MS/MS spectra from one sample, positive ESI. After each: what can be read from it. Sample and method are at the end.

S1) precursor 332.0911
strong (>30%): 84.0443 [C4H6NO+] 88.0212 [C3H6NS+] 114.0542 [C5H8NO2+] 142.0484 261.1261
medium (5-30%): 130.0499 [C5H8NO3+] 142.0851 [C7H12NO2+] 191.0483 [C6H11N2O3S+] 203.0500 [C10H9N3S+•] 292.0924
ID: C12H18N3O6S+; most likely C12H17N3O6S as [M+H]+. No structure assigned. This scan alone may not settle the call. (p = 0.72). RT = 0.7 min

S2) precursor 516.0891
strong (>30%): 136.0618 [C5H6N5+]
medium (5-30%): 137.0628 362.0330 415.0619 429.0250 447.0262 502.0756
weak (<5%): 331.0518 344.0245 411.0185
ID: [M+H]+ of C14H23N5O12P2; best candidate, uncertain: CC(O)C(O)COP(=O)(O)OP(=O)(O)OCC1OC(n2cnc3c(N)ncnc32)C(O)C1O. (p = 0.50). RT = 0.8 min.
Ranked candidates for C14H23N5O12P2 [M+H]+: 0.50 CC(O)C(O)COP(=O)(O)OP(=O)(O)OCC1OC(n2cnc3c(N)ncnc32)C(O)C1O; 0.50 not listed

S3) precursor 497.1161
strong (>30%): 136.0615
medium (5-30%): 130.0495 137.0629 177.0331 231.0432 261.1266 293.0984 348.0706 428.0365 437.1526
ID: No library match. No formula scored well. Small ions: 136.0615 C5H6N5+, 130.0495 C5H8NO3+. Often a marker: 136.0615 (protonated adenine); isomers are possible. RT = 0.8 min

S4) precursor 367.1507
strong (>30%): 144.0795 [C10H10N+] 146.0598 [C9H8NO+] 188.0694 [C11H10NO2+]
medium (5-30%): 130.0639 [C9H8N+ indolylmethyl (quinolinium)] 132.0802 [C9H10N+] 156.0801 [C11H10N+] 168.0792 229.0994 258.1111 [C15H16NO3+] 332.1131 [C17H18NO6+ (loss of H2O + NH3)]
ID: Likely 1-beta-D-Glucopyranosyl-L-tryptophan, NC(Cc1cn(C2OC(CO)C(O)C(O)C2O)c2ccccc12)C(=O)O (C17H22N2O7, [M+H]+). Class: Nucleoside and nucleotide analogues. (p = 0.71). RT = 0.9 min.
Ranked candidates for C17H22N2O7 [M+H]+: 0.71 1-beta-D-Glucopyranosyl-L-tryptophan, NC(Cc1cn(C2OC(CO)C(O)C(O)C2O)c2ccccc12)C(=O)O; 0.09 Tryptophan 2-C-mannoside, NC(Cc1c(C2OC(CO)C(O)C(O)C2O)[nH]c2ccccc12)C(=O)O; 0.20 not listed

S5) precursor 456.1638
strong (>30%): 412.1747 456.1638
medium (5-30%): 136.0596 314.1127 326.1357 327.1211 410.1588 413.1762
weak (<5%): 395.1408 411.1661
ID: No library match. Formula candidates: C18H35NO6PS2+ (score 0.44, explains 80%); C24H26NO8+ (score 0.16, explains 71%). Neutral losses: C5H7NO3 to 327.1211. RT = 1.3 min

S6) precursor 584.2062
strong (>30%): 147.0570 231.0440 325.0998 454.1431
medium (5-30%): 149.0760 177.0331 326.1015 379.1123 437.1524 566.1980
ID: Tentative composition C21H38N5O10S2+. (p = 0.52). RT = 1.8 min

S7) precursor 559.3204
strong (>30%): 211.1193 [C9H15N4O2+] 559.3196 [precursor]
medium (5-30%): 115.0867 [C5H11N2O+] 185.0928 341.1927 [C14H25N6O4+] 358.2081 [C15H28N5O5+] 472.2879 541.3068 [C23H41N8O7+ (loss of H2O)]
weak (<5%): 324.1676 [C16H24N2O5+•] 342.1918 [C17H28NO6+]
ID: C23H43N8O8+; most likely C23H42N8O8 as [M+H]+. No structure assigned. (p = 0.73). RT = 2.3 min

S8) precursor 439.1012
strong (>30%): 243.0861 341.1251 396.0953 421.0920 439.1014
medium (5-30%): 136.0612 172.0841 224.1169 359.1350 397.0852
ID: C17H20N4O8P+; most likely C17H19N4O8P as [M+H]+. No structure assigned. RT = 2.4 min

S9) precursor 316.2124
strong (>30%): 102.0917 [C5H12NO+] 123.1157 [C9H15+]
medium (5-30%): 81.0717 84.0800 [C5H10N+] 115.0380 [C5H7O3+] 128.1078 136.0641 149.0572 316.2100 [precursor]
weak (<5%): 103.0958
ID: C16H30NO5+; most likely C16H29NO5 as [M+H]+. No structure assigned. Class: Fatty Acyls. This scan alone may not settle the call. (p = 0.90). RT = 2.4 min.
Ranked candidates for C16H29NO5 [M+H]+: 0.09 COC(=O)CCC(=O)OCCN1C(C)(C)CC(O)CC1(C)C; 0.03 CC1(C)CC(OC(=O)CCCC(=O)O)CC(C)(C)N1CCO (in silico); 0.03 COC(=O)CCC(=O)OC1CC(C)(C)N(CCO)C(C)(C)C1 (in silico); 0.85 not listed

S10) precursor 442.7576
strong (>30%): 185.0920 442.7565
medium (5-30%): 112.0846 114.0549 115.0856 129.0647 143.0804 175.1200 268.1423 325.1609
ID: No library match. No formula scored well. Small ions: 115.0856 C5H11N2O+, 114.0549 C5H8NO2+. RT = 2.5 min

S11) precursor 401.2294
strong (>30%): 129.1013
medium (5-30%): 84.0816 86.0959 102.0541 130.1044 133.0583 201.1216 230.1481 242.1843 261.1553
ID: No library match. No formula scored well. Small ions: 102.0541 C4H8NO2+, 86.0959 C5H12N+. RT = 2.7 min

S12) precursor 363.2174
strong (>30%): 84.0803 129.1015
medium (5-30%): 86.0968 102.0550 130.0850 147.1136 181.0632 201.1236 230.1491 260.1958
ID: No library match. No formula scored well. Small ions: 102.0550 C4H8NO2+, 86.0968 C5H12N+, 84.0803 C5H10N+. Often a marker: 86.0968 (leucine or isoleucine immonium), 84.0803 (lysine or pipecolate immonium); isomers are possible. RT = 2.7 min

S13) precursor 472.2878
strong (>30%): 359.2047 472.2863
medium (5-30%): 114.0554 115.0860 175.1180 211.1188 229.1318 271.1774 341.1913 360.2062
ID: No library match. No formula scored well. Small ions: 115.0860 C5H11N2O+, 114.0554 C5H8NO2+. RT = 2.8 min

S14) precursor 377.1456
strong (>30%): 243.0874 [C12H11N4O2+]
medium (5-30%): 129.1012 [C6H13N2O+] 130.0648 [C9H8N+] 172.0860 [C10H10N3+] 200.0818 [C11H10N3O+] 216.0770 [C11H10N3O2+] 244.0904 377.1471 [precursor]
weak (<5%): 169.0784 198.0658 [C11H8N3O+]
ID: Likely Riboflavin, Cc1cc2nc3c(=O)[nH]c(=O)nc-3n(CC(O)C(O)C(O)CO)c2cc1C (C17H20N4O6, [M+H]+). Class: Pteridines and derivatives. (p = 0.90). RT = 2.8 min.
Ranked candidates for C17H20N4O6 [M+H]+: 0.90 Riboflavin, Cc1cc2nc3c(=O)[nH]c(=O)nc-3n(CC(O)C(O)C(O)CO)c2cc1C; 0.10 not listed

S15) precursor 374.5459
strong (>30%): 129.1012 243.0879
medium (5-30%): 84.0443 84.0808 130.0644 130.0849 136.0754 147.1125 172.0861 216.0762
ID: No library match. No formula scored well. Small ions: 172.0861 C10H10N3+, 147.1125 C6H15N2O2+, 136.0754 C8H10NO+, 130.0644 C9H8N+, 84.0808 C5H10N+, 84.0443 C4H6NO+. Often a marker: 136.0754 (tyrosine immonium), 130.0644 (indole methylene), 84.0808 (lysine or pipecolate immonium); isomers are possible. RT = 2.8 min

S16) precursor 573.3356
strong (>30%): 211.1181 573.3352 [precursor]
medium (5-30%): 115.0862 [C5H11N2O+] 185.0915 [C8H13N2O3+] 341.1933 [C14H25N6O4+]
weak (<5%): 112.0857 [C5H10N3+] 233.1490 [C10H21N2O4+] 313.1997 [C17H29O5+] 324.1653 372.2235 [C16H30N5O5+]
ID: C24H45N8O8+; most likely C24H44N8O8 as [M+H]+. No structure assigned. (p = 0.74). RT = 2.9 min

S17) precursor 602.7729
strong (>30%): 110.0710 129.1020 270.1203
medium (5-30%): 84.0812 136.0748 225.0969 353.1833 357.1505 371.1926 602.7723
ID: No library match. No formula scored well. Small ions: 129.1020 C6H13N2O+, 110.0710 C5H8N3+, 84.0812 C5H10N+. Often a marker: 110.0710 (histidine immonium), 84.0812 (lysine or pipecolate immonium); isomers are possible. RT = 2.9 min

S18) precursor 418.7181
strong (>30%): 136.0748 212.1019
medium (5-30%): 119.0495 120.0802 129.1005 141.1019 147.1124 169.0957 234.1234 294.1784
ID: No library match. No formula scored well. Small ions: 147.1124 C6H15N2O2+, 141.1019 C7H13N2O+, 120.0802 C8H10N+. Often a marker: 120.0802 (phenylalanine immonium); isomers are possible. RT = 2.9 min

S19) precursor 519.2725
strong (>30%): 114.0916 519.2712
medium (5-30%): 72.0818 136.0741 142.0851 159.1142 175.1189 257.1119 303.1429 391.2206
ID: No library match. No formula scored well. Small ions: 114.0916 C6H12NO+. RT = 2.9 min

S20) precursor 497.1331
strong (>30%): 130.0497 [C5H8NO3+] 148.0386 [C8H6NO2+] 172.0598 [C7H10NO4+] 247.0752 [C17H11O2+] 275.0694
medium (5-30%): 142.0309 [C6H8NOS+] 162.0227 179.0482 189.0332 229.0655 [C5H13N2O8+]
ID: C20H25N4O9S+; most likely C20H24N4O9S as [M+H]+. No structure assigned. Class: Carboxylic acids and derivatives. (p = 0.81). RT = 3.0 min.
Ranked candidates for C20H24N4O9S [M+H]+: 0.10 CC(=O)NC(CCC(=O)NC(CSC(=O)c1ccccc1NC=O)C(=O)NCC(=O)O)C(=O)O (in silico); 0.90 not listed

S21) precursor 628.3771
strong (>30%): 628.3774 [precursor]
medium (5-30%): 171.0764 [C7H11N2O3+] 175.1184 [C6H15N4O2+] 214.1177 [C9H16N3O3+] 242.1132 355.1971 [C16H27N4O5+]
weak (<5%): 185.1649 [C10H21N2O+] 243.1161 257.1609 [C11H21N4O3+] 370.2451
ID: C27H50N9O8+; most likely C27H49N9O8 as [M+H]+. No structure assigned. Class: Carboxylic acids and derivatives. (p = 0.81). RT = 3.0 min

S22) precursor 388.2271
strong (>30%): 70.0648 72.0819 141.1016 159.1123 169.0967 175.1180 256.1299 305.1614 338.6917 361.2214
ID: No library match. No formula scored well. Small ions: 169.0967 C8H13N2O2+, 159.1123 C7H15N2O2+, 70.0648 C4H8N+. Often a marker: 70.0648 (proline immonium); isomers are possible. RT = 3.1 min

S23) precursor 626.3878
strong (>30%): 129.1017 [C6H13N2O+] 186.1233 [C8H16N3O2+] 328.2225 623.0316 626.3866 [precursor]
medium (5-30%): 169.1332 [C9H17N2O+] 197.1288 [C10H17N2O2+] 299.1700 396.2236 [C18H30N5O5+] 624.0338
ID: C29H52N7O8+; most likely C29H51N7O8 as [M+H]+. No structure assigned. (p = 0.90). RT = 3.1 min

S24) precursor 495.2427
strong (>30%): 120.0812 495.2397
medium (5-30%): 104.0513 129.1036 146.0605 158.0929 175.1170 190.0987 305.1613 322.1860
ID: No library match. No formula scored well. Small ions: 120.0812 C8H10N+. Often a marker: 120.0812 (phenylalanine immonium); isomers are possible. RT = 3.2 min

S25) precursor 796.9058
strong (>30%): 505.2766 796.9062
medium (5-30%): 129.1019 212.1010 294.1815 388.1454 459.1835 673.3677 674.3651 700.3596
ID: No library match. No formula scored well. Small ions: 129.1019 C6H13N2O+. RT = 3.2 min

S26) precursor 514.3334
strong (>30%): 175.1180 [C6H15N4O2+] 514.3347 [precursor]
medium (5-30%): 86.0972 116.0721 129.1032 136.0739 [C6H8N4+•] 187.1070 [C8H15N2O3+] 227.1356 271.1761 [C12H23N4O3+] 384.2657
ID: Tentative composition C23H44N7O6+. This scan alone may not settle the call. (p = 0.72). RT = 3.3 min

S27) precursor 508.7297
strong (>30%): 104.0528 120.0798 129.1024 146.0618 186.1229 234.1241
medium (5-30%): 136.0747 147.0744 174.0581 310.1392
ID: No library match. No formula scored well. Small ions: 129.1024 C6H13N2O+. RT = 3.3 min

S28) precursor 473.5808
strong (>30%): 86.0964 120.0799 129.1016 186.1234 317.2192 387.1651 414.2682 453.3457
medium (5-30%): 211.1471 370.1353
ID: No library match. No formula scored well. Small ions: 120.0799 C8H10N+, 86.0964 C5H12N+. Often a marker: 120.0799 (phenylalanine immonium), 86.0964 (leucine or isoleucine immonium); isomers are possible. RT = 3.3 min

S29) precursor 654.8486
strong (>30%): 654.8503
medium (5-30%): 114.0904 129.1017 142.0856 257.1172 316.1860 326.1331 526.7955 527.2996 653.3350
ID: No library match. No formula scored well. Small ions: 142.0856 C7H12NO2+, 129.1017 C6H13N2O+. RT = 3.4 min

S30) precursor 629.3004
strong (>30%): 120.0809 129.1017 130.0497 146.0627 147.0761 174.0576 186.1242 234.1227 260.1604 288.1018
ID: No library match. Formula candidates: C32H45N4O7S+ (score 0.09, explains 95%). Small ions: 147.0761 C5H11N2O3+, 130.0497 C5H8NO3+, 129.1017 C6H13N2O+, 120.0809 C8H10N+. Often a marker: 120.0809 (phenylalanine immonium); isomers are possible. RT = 3.6 min

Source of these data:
Organism: Mus musculus
Acquired on: impact
Study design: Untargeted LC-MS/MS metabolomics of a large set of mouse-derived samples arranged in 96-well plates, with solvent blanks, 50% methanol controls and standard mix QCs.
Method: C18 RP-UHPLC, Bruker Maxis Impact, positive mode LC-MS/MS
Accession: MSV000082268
